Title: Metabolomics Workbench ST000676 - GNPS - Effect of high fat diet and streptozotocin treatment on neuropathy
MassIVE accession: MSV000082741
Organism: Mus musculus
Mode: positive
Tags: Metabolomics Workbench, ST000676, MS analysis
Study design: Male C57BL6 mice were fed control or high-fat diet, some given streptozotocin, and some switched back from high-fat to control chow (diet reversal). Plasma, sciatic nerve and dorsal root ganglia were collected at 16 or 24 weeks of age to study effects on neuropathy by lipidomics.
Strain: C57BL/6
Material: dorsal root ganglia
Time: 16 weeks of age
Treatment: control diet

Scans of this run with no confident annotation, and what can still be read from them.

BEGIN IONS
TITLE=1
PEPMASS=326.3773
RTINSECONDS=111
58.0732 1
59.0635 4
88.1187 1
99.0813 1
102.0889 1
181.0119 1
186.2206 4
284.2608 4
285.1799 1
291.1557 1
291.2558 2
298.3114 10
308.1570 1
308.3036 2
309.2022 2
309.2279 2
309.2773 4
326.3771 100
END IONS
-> Best ion formula, uncertain: C22H48N+.

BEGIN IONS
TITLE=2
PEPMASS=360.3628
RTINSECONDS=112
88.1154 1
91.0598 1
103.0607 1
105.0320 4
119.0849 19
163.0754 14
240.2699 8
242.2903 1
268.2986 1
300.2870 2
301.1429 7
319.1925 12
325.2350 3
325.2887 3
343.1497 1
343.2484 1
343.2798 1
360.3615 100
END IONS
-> [M]+ of C25H46N; a weak lead is (4-ethylphenyl)methyl-dimethyl-tetradecylazanium, CCCCCCCCCCCCCC[N+](C)(C)Cc1ccc(CC)cc1 or something close to it.

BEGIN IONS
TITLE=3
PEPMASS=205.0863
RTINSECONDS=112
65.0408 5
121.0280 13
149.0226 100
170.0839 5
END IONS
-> [M+H-H2O]+ of C12H14O4; probably Monobutyl phthalate, CCCCOC(=O)c1ccccc1C(=O)O or a near isomer. Class: Benzene and substituted derivatives. Estimated probability 0.80.
Peaks: 121.0280 = C7H5O2+ (loss of C5H8O); 149.0226 = C8H5O3+ (loss of C4H8)
Structure candidates for C12H14O4 [M+H-H2O]+, most likely first: Monobutyl phthalate, CCCCOC(=O)c1ccccc1C(=O)O (38%); none of these (62%)

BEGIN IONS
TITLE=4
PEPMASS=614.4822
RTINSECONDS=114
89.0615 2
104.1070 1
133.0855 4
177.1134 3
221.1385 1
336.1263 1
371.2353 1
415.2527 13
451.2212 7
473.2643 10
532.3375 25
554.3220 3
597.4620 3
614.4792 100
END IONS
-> Best ion formula, uncertain: C31H68NO10+. This scan alone may not settle the call.

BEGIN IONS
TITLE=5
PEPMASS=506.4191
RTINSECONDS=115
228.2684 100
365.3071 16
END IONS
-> Best ion formula, uncertain: C31H56NO4+. Estimated probability 0.73.
Peaks: 228.2684 = C15H34N+; 365.3071 = C23H41O3+

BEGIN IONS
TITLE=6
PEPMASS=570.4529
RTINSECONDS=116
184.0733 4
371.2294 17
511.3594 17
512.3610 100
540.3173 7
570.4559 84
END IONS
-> Ion C29H64NO9+, likely [M+NH4]+ of C29H60O9; structure open. Some main peaks are unassigned, so the spectrum may be mixed.

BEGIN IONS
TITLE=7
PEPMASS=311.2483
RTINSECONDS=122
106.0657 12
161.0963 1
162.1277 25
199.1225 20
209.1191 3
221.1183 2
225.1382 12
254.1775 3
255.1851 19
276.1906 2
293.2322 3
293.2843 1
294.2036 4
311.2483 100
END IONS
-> Ion C21H31N2+, likely [M+H]+ of C21H30N2; structure open. This scan alone may not settle the call. Estimated probability 0.72.
Peaks: 106.0657 = C7H8N+; 162.1277 = C11H16N+; 199.1225 = C13H15N2+; 209.1191 = C15H15N+•; 225.1382 = C15H17N2+ (loss of C6H14); 254.1775 = C17H22N2+•; 255.1851 = C17H23N2+ (loss of C4H8); 311.2483 = C21H31N2+ (precursor)
Structure candidates for C21H30N2 [M+H]+, most likely first: N-butan-2-yl-4-[[4-(butan-2-ylamino)phenyl]methyl]aniline, CCC(C)Nc1ccc(Cc2ccc(NC(C)CC)cc2)cc1 (47%); 4-[(4-amino-3-butan-2-ylphenyl)methyl]-2-butan-2-ylaniline, CCC(C)c1cc(Cc2ccc(N)c(C(C)CC)c2)ccc1N (3%); none of these (50%)

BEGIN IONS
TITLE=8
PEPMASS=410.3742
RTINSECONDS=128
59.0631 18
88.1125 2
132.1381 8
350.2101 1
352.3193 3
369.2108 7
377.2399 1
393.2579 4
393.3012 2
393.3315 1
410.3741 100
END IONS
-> Small ions: 132.1381 C7H18NO+, 88.1125 C5H14N+. No formula scored well. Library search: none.
